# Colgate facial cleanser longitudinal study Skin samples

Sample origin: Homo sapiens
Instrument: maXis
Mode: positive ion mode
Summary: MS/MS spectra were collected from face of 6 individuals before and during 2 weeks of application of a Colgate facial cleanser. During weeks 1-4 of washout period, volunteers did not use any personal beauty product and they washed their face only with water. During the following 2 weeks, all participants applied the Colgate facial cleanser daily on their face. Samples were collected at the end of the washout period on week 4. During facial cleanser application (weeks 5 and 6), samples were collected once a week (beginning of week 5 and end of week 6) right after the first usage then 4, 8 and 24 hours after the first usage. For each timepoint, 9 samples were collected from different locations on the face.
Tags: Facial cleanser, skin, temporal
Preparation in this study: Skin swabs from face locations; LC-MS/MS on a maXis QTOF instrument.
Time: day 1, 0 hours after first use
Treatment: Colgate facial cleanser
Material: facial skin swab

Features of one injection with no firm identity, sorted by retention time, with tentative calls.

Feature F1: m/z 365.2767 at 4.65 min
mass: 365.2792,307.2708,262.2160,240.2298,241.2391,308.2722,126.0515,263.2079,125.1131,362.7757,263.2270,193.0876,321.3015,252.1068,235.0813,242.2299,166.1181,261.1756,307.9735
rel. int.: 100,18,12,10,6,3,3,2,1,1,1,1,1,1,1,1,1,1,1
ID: Tentatively Lauramidopropyl betaine, CCCCCCCCCCCC(=O)NCCC[N+](C)(C)CC(=O)[O-] or a related isomer (C19H38N2O3, [M+Na]+). A better scan would help confirm this.
Peak formulas, by exact mass: 126.0515 C4H9NNaO2+ | 262.2160 C17H28NO+ (loss of C2H10NNaO2) | 263.2079 C14H28N2NaO+ (loss of C5H10O2) | 307.2708 C17H36N2NaO+ (loss of C2H2O2) | 365.2792 C19H38N2NaO3+ precursor
Possible structures for C19H38N2O3 [M+Na]+ (probability): Lauramidopropyl betaine, CCCCCCCCCCCC(=O)NCCC[N+](C)(C)CC(=O)[O-], p=0.57 | something else, p=0.43

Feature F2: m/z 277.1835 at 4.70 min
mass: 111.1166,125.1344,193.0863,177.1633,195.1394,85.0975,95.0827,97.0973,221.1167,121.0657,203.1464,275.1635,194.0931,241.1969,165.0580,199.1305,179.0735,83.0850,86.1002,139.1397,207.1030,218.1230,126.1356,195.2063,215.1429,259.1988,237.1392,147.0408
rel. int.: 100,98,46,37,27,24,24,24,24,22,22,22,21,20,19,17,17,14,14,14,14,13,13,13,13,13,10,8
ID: Ion formula probably C14H29O3S+. Some main peaks are unassigned, so the spectrum may be mixed.

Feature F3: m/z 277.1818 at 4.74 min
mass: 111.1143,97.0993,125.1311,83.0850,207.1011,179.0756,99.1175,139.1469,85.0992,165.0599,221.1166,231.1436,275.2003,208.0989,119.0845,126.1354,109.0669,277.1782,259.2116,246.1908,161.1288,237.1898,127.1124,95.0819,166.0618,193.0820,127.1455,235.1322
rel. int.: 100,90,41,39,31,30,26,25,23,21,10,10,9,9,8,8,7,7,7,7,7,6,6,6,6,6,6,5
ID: Ion formula probably C17H25O3+. A better scan would help confirm this. Some main peaks are unassigned, so the spectrum may be mixed.

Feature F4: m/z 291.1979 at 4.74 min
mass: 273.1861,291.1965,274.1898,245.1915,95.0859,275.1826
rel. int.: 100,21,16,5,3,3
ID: C15H31O3S+; most likely C15H30O3S as [M+H]+. No structure assigned.
Peak formulas, by exact mass: 245.1915 C14H29OS+ (loss of CH2O2) | 273.1861 C15H29O2S+ (loss of H2O) | 291.1965 C15H31O3S+ precursor

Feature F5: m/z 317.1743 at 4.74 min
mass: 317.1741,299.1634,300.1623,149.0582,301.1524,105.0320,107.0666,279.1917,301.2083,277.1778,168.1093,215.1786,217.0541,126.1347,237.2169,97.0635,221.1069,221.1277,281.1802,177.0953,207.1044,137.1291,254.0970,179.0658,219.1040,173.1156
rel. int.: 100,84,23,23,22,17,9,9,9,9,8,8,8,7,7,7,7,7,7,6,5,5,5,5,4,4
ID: Ion formula probably C19H25O4+.
Peak formulas, by exact mass: 97.0635 C6H9O+ | 105.0320 C7H5O+ | 149.0582 C9H9O2+ (loss of C10H16O2) | 173.1156 C9H17O3+ (loss of C10H8O) | 215.1786 C16H23+ (loss of C3H2O4) | 299.1634 C19H23O3+ (loss of H2O) | 317.1741 C19H25O4+ precursor

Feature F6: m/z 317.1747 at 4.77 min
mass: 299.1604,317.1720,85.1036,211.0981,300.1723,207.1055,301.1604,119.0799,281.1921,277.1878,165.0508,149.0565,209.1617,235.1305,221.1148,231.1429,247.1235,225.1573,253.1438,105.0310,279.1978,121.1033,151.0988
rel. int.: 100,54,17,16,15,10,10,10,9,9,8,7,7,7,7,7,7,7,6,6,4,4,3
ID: Ion formula probably C19H25O4+.

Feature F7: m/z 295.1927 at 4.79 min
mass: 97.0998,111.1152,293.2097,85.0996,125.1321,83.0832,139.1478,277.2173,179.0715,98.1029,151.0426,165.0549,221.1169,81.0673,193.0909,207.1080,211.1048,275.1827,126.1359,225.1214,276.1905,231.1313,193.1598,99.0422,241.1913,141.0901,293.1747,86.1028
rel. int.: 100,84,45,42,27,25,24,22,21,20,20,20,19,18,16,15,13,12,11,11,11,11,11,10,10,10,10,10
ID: Ion formula probably C14H31O4S+. Some main peaks are unassigned, so the spectrum may be mixed.

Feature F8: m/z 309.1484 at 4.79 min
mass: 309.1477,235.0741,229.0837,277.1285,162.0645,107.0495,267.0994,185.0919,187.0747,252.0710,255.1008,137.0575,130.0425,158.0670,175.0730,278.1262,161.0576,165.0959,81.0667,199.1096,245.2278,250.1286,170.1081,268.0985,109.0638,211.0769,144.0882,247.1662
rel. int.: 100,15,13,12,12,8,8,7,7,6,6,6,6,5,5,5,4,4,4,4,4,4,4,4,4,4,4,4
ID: Ion formula probably C20H21O3+.

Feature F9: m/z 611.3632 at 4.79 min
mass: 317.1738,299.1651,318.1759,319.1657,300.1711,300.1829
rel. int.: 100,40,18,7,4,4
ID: Ion formula probably C28H60NaO8S2+.

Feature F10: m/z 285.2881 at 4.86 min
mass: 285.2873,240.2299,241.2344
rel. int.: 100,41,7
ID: [M+H]+ of C17H36N2O; probably N-[3-(Dimethylamino)propyl]dodecanamide, CCCCCCCCCCCC(=O)NCCCN(C)C or a near isomer.
Peak formulas, by exact mass: 240.2299 C15H30NO+ (loss of C2H7N) | 285.2873 C17H37N2O+ precursor
Possible structures for C17H36N2O [M+H]+ (probability): N-[3-(Dimethylamino)propyl]dodecanamide, CCCCCCCCCCCC(=O)NCCCN(C)C, p=0.90 | something else, p=0.10

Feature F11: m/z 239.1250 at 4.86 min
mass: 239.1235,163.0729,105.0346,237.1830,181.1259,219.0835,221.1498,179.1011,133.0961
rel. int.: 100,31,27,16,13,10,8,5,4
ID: Ion formula probably C11H20NaO4+.
Peak formulas, by exact mass: 105.0346 C7H5O+ (loss of C4H15NaO3) | 163.0729 C8H12NaO2+ (loss of C3H8O2) | 239.1235 C11H20NaO4+ precursor
Possible structures for C11H20O4 [M+Na]+ (probability): methyl 3-acetyloxyoctanoate, CCCCCC(CC(=O)OC)OC(C)=O, p=0.14 | methyl 5-acetyloxyoctanoate, CCCC(CCCC(=O)OC)OC(C)=O, p=0.07 | (5-hexyldioxolan-3-yl) acetate, CCCCCCC1CC(OC(C)=O)OO1, p=0.04 | something else, p=0.75

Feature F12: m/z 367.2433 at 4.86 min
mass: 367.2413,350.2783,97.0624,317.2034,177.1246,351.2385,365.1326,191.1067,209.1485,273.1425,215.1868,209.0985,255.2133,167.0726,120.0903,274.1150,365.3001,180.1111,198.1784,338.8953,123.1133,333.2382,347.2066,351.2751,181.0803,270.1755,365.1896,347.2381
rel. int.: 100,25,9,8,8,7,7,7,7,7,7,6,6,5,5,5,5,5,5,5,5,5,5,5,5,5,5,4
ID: Losses from the precursor: HF to 347.2381. No formula scored well. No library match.

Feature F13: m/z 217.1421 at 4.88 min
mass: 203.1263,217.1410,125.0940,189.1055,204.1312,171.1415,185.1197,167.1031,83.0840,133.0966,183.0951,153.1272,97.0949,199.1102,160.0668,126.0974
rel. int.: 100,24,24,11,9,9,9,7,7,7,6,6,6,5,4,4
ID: Tentatively 10-Methoxy-10-oxodecanoic acid, COC(=O)CCCCCCCCC(=O)O or a related isomer (C11H20O4, [M+H]+). A better scan would help confirm this.
Peak formulas, by exact mass: 153.1272 C10H17O+ (loss of CH2O2 + H2O) | 203.1263 C10H19O4+ (loss of CH2) | 217.1410 C11H21O4+ precursor
Possible structures for C11H20O4 [M+H]+ (probability): Undecanedioic acid, O=C(O)CCCCCCCCCC(=O)O, p=0.13 | Dimethyl azelate, COC(=O)CCCCCCCC(=O)OC, p=0.09 | 10-Methoxy-10-oxodecanoic acid, COC(=O)CCCCCCCCC(=O)O, p=0.06 | something else, p=0.72

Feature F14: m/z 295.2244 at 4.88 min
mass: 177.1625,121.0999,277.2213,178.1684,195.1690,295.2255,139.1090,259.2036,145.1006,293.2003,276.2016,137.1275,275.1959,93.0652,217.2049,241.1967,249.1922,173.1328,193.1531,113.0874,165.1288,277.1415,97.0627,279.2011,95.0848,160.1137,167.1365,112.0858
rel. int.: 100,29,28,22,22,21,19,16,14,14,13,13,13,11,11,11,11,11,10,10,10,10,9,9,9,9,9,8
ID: Composition C18H31O3+; not identified further. A better scan would help confirm this. Some main peaks are unassigned, so the spectrum may be mixed.

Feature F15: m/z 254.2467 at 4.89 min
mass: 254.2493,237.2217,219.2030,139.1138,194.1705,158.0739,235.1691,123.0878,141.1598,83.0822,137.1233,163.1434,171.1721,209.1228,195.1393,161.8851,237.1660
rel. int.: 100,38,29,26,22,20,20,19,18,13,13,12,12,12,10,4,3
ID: Ion formula probably C16H32NO+. Some main peaks are unassigned, so the spectrum may be mixed.

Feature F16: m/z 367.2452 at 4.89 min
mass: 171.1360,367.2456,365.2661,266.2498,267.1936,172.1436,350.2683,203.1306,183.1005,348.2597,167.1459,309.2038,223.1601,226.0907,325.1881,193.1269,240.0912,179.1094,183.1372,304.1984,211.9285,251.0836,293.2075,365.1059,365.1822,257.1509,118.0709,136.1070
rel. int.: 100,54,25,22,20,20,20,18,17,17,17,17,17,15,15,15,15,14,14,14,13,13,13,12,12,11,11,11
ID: Ion formula probably C21H35O5+. A better scan would help confirm this. Some main peaks are unassigned, so the spectrum may be mixed.

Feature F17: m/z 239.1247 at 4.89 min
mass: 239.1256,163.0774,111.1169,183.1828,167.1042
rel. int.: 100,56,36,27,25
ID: Ion formula probably C11H20NaO4+.

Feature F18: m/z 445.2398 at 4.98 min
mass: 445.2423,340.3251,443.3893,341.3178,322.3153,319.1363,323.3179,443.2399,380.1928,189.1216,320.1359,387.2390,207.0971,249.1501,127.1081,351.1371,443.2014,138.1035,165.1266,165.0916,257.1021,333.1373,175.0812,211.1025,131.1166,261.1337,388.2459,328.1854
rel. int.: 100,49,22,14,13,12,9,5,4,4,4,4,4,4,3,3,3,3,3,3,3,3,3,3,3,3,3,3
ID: Composition C20H38NaO9+; not identified further. A better scan would help confirm this.

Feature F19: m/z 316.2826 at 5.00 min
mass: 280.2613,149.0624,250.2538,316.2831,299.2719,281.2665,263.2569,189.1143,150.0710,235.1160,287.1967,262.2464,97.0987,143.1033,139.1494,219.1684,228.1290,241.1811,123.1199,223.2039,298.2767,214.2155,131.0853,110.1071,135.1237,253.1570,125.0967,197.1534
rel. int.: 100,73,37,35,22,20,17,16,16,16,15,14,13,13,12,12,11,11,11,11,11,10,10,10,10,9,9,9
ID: Ion formula probably C18H38NO3+.
